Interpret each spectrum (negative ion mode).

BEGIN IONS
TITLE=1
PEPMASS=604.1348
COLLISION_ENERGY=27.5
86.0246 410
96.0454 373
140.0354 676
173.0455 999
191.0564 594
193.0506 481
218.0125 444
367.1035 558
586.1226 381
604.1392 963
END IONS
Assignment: Tentative formulas, best first: C24H30NO15S-, score 0.87. The first would be C24H31NO15S as [M-H]-. Assuming C24H30NO15S-: peaks explained: 586.1226 C24H28NO14S-, 367.1035 C17H19O9-, 218.0125 C7H8NO5S-, 193.0506 C10H9O4-, 191.0564 C7H11O6-, 173.0455 C7H9O5-, 140.0354 C6H6NO3-, 96.0454 C5H6NO-, 86.0246 C3H4NO2-. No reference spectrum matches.

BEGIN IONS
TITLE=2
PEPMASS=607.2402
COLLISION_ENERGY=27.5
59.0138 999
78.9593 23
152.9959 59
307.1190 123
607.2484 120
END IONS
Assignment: Ion formula probably C30H39O13-.
Fragment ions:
- 59.0138 = C2H3O2-
- 307.1190 = C16H19O6-

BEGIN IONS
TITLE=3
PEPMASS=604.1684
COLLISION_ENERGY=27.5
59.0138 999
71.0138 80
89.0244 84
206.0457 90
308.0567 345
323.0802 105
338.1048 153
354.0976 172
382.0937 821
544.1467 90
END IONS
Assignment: Tentative formulas, best first: C28H30NO14-, score 0.58. The first would be C28H31NO14 as [M-H]-. Assuming C28H30NO14-: fragment formulas: 544.1467 C26H26NO12-, 382.0937 C20H16NO7-, 354.0976 C19H16NO6-, 338.1048 C19H16NO5-, 308.0567 C17H10NO5-, 206.0457 C10H8NO4-, 89.0244 C3H5O3-, 71.0138 C3H3O2-, 59.0138 C2H3O2-. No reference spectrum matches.

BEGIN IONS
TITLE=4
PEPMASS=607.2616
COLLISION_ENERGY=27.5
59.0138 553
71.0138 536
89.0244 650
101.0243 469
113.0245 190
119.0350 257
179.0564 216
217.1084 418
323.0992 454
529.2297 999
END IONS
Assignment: Ion C27H43O15-, likely [M+CH3COO]- of C25H40O13; structure open.
Fragment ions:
- 59.0138 = C2H3O2-
- 71.0138 = C3H3O2-
- 89.0244 = C3H5O3-
- 101.0243 = C4H5O3-
- 113.0245 = C5H5O3-
- 119.0350 = C4H7O4-
- 179.0564 = C6H11O6-
- 217.1084 = C10H17O5-
- 323.0992 = C12H19O10-
- 529.2297 = C25H37O12-

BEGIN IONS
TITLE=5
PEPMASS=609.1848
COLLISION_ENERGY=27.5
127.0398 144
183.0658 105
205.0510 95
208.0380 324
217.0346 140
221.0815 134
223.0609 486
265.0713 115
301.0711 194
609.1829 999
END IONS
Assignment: Ion formula probably C28H33O15-.
Fragment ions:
- 127.0398 = C6H7O3-
- 183.0658 = C9H11O4-
- 205.0510 = C11H9O4-
- 208.0380 = C10H8O5-•
- 217.0346 = C8H9O7-
- 221.0815 = C12H13O4-
- 223.0609 = C11H11O5-
- 265.0713 = C13H13O6-
- 301.0711 = C16H13O6-
- 609.1829 = C28H33O15- (precursor)

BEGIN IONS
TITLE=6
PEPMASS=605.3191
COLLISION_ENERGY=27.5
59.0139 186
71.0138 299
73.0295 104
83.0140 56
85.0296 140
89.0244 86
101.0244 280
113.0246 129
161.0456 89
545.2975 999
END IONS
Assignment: Ion C29H49O13-, likely [M+CH3COO]- of C27H46O11; structure open.
Fragment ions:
- 59.0139 = C2H3O2-
- 71.0138 = C3H3O2-
- 73.0295 = C3H5O2-
- 83.0140 = C4H3O2-
- 85.0296 = C4H5O2-
- 89.0244 = C3H5O3-
- 101.0244 = C4H5O3-
- 113.0246 = C5H5O3-
- 161.0456 = C6H9O5-
- 545.2975 = C27H45O11-

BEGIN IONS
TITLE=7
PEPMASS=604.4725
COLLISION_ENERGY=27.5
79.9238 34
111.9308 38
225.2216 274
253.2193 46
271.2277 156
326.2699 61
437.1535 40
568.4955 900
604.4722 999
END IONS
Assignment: Tentatively the lipid Cer 34:1;O4 (C34H67NO5, [M+Cl]-).
Fragment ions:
- 271.2277 = C16H31O3-
- 326.2699 = C19H36NO3-
- 568.4955 = C34H66NO5-
- 604.4722 = C34H67ClNO5- (precursor)

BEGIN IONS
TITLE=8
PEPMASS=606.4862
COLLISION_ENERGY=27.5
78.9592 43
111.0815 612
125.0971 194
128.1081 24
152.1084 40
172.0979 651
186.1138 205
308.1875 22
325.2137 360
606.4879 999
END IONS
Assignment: Fragments with one fitting formula: 172.0979 C8H14NO3-, 152.1084 C9H14NO-, 125.0971 C8H13O-, 111.0815 C7H11O-. Tentative formulas, best first: C35H64N3O5-, score 0.16. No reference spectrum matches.

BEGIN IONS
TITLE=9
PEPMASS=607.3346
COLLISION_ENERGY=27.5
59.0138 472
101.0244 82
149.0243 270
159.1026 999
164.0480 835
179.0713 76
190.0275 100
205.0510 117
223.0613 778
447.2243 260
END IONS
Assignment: Fragments with one fitting formula: 159.1026 C8H15O3-, 101.0244 C4H5O3-, 59.0138 C2H3O2-. No confident formula. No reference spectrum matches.

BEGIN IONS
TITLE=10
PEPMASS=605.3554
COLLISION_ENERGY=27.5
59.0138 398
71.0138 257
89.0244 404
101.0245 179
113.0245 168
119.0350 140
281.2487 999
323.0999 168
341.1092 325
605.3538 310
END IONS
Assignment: [M-H]- of C30H54O12; a weak lead is CCCCCCCCC=CCCCCCCCC(=O)OCC1OC(OC2OC(CO)C(O)C(O)C2O)C(O)C(O)C1O or something close to it.
Fragment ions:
- 59.0138 = C2H3O2-
- 71.0138 = C3H3O2-
- 89.0244 = C3H5O3-
- 101.0245 = C4H5O3-
- 113.0245 = C5H5O3-
- 119.0350 = C4H7O4-
- 281.2487 = C18H33O2-
- 323.0999 = C12H19O10-
- 341.1092 = C12H21O11-
- 605.3538 = C30H53O12- (precursor)

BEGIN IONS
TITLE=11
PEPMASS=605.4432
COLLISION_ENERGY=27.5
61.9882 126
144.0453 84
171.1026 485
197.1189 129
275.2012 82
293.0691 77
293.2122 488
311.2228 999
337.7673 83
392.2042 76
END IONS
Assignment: Fragments with one fitting formula: 171.1026 C9H15O3-. No confident formula. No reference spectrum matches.

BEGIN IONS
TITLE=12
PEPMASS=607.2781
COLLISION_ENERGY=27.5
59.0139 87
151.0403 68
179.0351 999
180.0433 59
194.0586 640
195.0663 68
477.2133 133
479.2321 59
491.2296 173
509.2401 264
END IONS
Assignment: Fragments with one fitting formula: 59.0139 C2H3O2-. Tentative formulas, best first: C28H47O12S-, score 0.08. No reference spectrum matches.

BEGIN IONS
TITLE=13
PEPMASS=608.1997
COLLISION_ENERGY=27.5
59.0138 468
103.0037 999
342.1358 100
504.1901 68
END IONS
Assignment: Ion formula probably C28H34NO14-.
Fragment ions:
- 59.0138 = C2H3O2-
- 103.0037 = C3H3O4-
- 342.1358 = C19H20NO5-
- 504.1901 = C25H30NO10-

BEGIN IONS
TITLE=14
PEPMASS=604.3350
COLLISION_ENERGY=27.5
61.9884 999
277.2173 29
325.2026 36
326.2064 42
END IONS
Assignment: No confident formula. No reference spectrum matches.

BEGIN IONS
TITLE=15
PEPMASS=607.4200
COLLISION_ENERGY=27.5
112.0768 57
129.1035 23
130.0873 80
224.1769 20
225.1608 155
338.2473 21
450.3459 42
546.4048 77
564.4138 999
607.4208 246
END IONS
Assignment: Losses from the precursor: HNCO to 564.4138. Fragments with one fitting formula: 130.0873 C6H12NO2-, 112.0768 C6H10NO-. No confident formula. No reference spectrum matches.

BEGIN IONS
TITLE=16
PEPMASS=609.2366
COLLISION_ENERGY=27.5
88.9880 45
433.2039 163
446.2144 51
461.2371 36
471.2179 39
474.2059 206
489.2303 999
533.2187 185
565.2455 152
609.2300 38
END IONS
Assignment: Losses from the precursor: CO2 to 565.2455, C6H8O6 to 433.2039. No confident formula. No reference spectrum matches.

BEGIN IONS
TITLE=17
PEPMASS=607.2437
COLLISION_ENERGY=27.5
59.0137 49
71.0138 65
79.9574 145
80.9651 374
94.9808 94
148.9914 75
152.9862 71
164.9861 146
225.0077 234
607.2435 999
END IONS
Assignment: Ion formula probably C27H43O13S-.
Fragment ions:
- 59.0137 = C2H3O2-
- 71.0138 = C3H3O2-
- 80.9651 = HO3S-
- 94.9808 = CH3O3S-
- 148.9914 = C4H5O4S-
- 152.9862 = C3H5O5S-
- 164.9861 = C4H5O5S-
- 225.0077 = C6H9O7S-
- 607.2435 = C27H43O13S- (precursor)

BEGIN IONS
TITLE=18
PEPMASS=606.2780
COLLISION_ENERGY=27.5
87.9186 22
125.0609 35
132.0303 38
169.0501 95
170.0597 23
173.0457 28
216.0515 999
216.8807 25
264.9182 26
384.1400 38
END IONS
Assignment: No confident formula. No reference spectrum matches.

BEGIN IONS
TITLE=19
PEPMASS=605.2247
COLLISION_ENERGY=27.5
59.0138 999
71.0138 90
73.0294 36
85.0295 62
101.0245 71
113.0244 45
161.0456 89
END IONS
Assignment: Ion formula probably C30H37O13-.
Fragment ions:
- 59.0138 = C2H3O2-
- 71.0138 = C3H3O2-
- 85.0295 = C4H5O2-
- 101.0245 = C4H5O3-
- 113.0244 = C5H5O3-
- 161.0456 = C6H9O5-

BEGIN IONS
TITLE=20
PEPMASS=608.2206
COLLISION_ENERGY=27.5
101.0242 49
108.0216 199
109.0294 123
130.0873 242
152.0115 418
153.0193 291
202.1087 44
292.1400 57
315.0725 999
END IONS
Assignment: Tentative formulas, best first: C25H38NO16-, score 0.71. Assuming C25H38NO16-: fragment formulas: 315.0725 C13H15O9-, 292.1400 C12H22NO7-, 202.1087 C9H16NO4-, 153.0193 C7H5O4-, 130.0873 C6H12NO2-, 109.0294 C6H5O2-, 101.0242 C4H5O3-. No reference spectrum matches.

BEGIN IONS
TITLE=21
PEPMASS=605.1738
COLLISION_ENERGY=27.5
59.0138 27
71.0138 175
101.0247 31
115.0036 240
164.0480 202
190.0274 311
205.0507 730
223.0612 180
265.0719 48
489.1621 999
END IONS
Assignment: Ion formula probably C25H33O17-.
Fragment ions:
- 71.0138 = C3H3O2-
- 115.0036 = C4H3O4-
- 164.0480 = C9H8O3-•
- 190.0274 = C10H6O4-•
- 205.0507 = C11H9O4-
- 223.0612 = C11H11O5-
- 265.0719 = C13H13O6-
- 489.1621 = C21H29O13-

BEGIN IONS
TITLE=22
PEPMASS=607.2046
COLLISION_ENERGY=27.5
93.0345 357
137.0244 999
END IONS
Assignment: Ion formula probably C29H35O14-.
Fragment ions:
- 93.0345 = C6H5O-
- 137.0244 = C7H5O3-

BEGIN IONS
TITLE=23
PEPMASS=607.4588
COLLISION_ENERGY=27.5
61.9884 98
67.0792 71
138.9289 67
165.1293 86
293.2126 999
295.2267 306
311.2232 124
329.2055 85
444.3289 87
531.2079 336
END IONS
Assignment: Ion formula probably C36H63O7-.
Fragment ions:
- 165.1293 = C11H17O-
- 293.2126 = C18H29O3-
- 311.2232 = C18H31O4-

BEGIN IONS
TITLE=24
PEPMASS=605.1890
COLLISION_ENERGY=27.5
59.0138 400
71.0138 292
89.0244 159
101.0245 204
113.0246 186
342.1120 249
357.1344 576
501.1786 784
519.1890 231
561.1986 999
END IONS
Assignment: Ion formula probably C29H33O14-.
Fragment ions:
- 59.0138 = C2H3O2-
- 71.0138 = C3H3O2-
- 89.0244 = C3H5O3-
- 101.0245 = C4H5O3-
- 113.0246 = C5H5O3-
- 342.1120 = C19H18O6-•
- 357.1344 = C20H21O6-
- 501.1786 = C26H29O10-
- 519.1890 = C26H31O11-
- 561.1986 = C28H33O12-

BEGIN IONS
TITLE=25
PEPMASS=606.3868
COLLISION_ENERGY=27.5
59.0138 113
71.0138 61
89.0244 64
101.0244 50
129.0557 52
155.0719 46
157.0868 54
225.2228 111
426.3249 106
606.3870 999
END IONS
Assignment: Tentatively the lipid HexCer 24:1;O5 (C30H57NO11, [M-H]-).
Fragment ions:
- 59.0138 = C2H3O2-
- 71.0138 = C3H3O2-
- 89.0244 = C3H5O3-
- 101.0244 = C4H5O3-
- 129.0557 = C6H9O3-
- 155.0719 = C8H11O3-
- 157.0868 = C8H13O3-
- 225.2228 = C15H29O-
- 606.3870 = C30H56NO11- (precursor)

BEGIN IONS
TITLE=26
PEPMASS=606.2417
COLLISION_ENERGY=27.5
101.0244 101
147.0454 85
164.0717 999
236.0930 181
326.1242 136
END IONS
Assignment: Tentative formulas, best first: C26H40NO15-, score 0.64. Assuming C26H40NO15-: assigned ions: 326.1242 C15H20NO7-, 236.0930 C12H14NO4-, 164.0717 C9H10NO2-, 147.0454 C9H7O2-, 101.0244 C4H5O3-. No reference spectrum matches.

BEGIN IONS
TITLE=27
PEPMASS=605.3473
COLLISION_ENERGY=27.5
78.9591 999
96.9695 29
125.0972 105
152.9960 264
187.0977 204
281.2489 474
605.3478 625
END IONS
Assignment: Tentatively the lipid PA 27:2;O2 (C30H55O10P, [M-H]-).
Fragment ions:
- 78.9591 = O3P-
- 125.0972 = C8H13O-
- 152.9960 = C3H6O5P-
- 187.0977 = C9H15O4-
- 281.2489 = C18H33O2-
- 605.3478 = C30H54O10P- (precursor)

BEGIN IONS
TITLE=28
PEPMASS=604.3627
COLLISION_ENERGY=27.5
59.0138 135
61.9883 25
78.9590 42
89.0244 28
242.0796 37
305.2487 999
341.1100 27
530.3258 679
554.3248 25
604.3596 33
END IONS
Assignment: Ion C30H55NO9P-, likely [M+CH3COO]- of C28H52NO7P; structure open. Class: Glycerophospholipids.
Fragment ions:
- 59.0138 = C2H3O2-
- 78.9590 = O3P-
- 305.2487 = C20H33O2-
- 530.3258 = C27H49NO7P-
- 604.3596 = C30H55NO9P- (precursor)

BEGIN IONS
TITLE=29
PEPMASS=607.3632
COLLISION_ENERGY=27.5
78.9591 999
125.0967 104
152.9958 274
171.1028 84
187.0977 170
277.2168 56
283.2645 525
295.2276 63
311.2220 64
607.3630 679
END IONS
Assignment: Tentatively the lipid PA 27:1;O2 (C30H57O10P, [M-H]-).
Fragment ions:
- 78.9591 = O3P-
- 125.0967 = C8H13O-
- 152.9958 = C3H6O5P-
- 171.1028 = C9H15O3-
- 187.0977 = C9H15O4-
- 277.2168 = C18H29O2-
- 283.2645 = C18H35O2-
- 295.2276 = C18H31O3-
- 311.2220 = C18H31O4-
- 607.3630 = C30H56O10P- (precursor)

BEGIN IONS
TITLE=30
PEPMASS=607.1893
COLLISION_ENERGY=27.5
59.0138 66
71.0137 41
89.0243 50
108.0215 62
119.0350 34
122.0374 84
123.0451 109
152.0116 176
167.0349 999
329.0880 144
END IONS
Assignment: Ion formula probably C25H35O17-.
Fragment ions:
- 59.0138 = C2H3O2-
- 71.0137 = C3H3O2-
- 89.0243 = C3H5O3-
- 123.0451 = C7H7O2-
- 152.0116 = C7H4O4-•
- 167.0349 = C8H7O4-
- 329.0880 = C14H17O9-

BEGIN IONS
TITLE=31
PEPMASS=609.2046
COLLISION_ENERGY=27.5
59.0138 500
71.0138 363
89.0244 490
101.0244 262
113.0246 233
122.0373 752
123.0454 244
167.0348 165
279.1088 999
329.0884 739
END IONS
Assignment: Tentative formulas, best first: C25H37O17-, score 0.81. Assuming C25H37O17-: assigned ions: 329.0884 C14H17O9-, 279.1088 C11H19O8-, 167.0348 C8H7O4-, 123.0454 C7H7O2-, 113.0246 C5H5O3-, 101.0244 C4H5O3-, 89.0244 C3H5O3-, 71.0138 C3H3O2-, 59.0138 C2H3O2-. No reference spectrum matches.

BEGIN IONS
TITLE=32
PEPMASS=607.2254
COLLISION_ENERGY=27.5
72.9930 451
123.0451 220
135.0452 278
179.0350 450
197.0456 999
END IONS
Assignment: Tentative formulas, best first: C26H39O16-, score 0.80. Assuming C26H39O16-: assigned ions: 197.0456 C9H9O5-, 179.0350 C9H7O4-, 135.0452 C8H7O2-, 123.0451 C7H7O2-, 72.9930 C2HO3-. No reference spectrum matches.

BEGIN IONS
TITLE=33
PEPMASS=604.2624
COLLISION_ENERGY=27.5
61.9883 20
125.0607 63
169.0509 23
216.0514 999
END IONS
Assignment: Tentative formulas, best first: C27H42NO14-, score 0.75. Assuming C27H42NO14-: assigned ions: 216.0514 C8H10NO6-, 125.0607 C7H9O2-. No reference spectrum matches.

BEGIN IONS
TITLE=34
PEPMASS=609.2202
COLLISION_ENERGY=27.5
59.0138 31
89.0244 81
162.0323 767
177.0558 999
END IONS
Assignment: Ion formula probably C29H37O14-.
Fragment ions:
- 89.0244 = C3H5O3-
- 162.0323 = C9H6O3-•
- 177.0558 = C10H9O3-

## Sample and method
Organism listed for the study: Coptis chinensis
Acquired on: Q Exactive
Study: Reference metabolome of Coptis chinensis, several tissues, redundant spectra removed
